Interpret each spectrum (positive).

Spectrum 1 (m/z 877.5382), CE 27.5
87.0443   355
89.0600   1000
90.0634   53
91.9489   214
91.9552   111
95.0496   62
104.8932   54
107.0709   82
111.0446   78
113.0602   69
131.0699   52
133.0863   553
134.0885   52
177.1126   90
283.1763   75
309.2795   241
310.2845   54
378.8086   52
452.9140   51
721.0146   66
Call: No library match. No formula scored well. By mass alone: 107.0709 C4H11O3+, 89.0600 C4H9O2+, 87.0443 C4H7O2+. Commonly read as 89.0600 (polyethylene glycol unit), though other structures fit. Elutes at 2.6 min.

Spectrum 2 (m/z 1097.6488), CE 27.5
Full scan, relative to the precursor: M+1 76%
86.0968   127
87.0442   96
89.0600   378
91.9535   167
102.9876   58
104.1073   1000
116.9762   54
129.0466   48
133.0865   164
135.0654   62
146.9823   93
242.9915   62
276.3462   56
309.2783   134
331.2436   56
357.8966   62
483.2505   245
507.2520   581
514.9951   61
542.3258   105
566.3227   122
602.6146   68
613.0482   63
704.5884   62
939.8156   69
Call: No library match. No formula scored well. By mass alone: 104.1073 C5H14NO+, 89.0600 C4H9O2+, 87.0442 C4H7O2+, 86.0968 C5H12N+. Commonly read as 104.1073 (choline), 89.0600 (polyethylene glycol unit), though other structures fit. Elutes at 2.6 min.

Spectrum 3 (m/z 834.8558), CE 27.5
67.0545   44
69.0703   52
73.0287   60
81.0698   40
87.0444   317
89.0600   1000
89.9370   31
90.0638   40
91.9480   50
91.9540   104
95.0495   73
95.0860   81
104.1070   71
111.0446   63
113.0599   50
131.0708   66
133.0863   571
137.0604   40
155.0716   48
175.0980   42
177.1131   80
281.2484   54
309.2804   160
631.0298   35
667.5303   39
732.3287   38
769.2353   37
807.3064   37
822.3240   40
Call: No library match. No formula scored well. By mass alone: 104.1070 C5H14NO+, 95.0860 C7H11+, 89.0600 C4H9O2+, 87.0444 C4H7O2+, 73.0287 C3H5O2+, 69.0703 C5H9+. Commonly read as 89.0600 (polyethylene glycol unit), though other structures fit. Elutes at 2.6 min.

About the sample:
Organism: Mus musculus
Mass spectrometer: Thermo Q Exactive Orbitrap
This injection: medium: high-fat diet; material: blood plasma; treatment: vehicle; sample source: Plasma
Title: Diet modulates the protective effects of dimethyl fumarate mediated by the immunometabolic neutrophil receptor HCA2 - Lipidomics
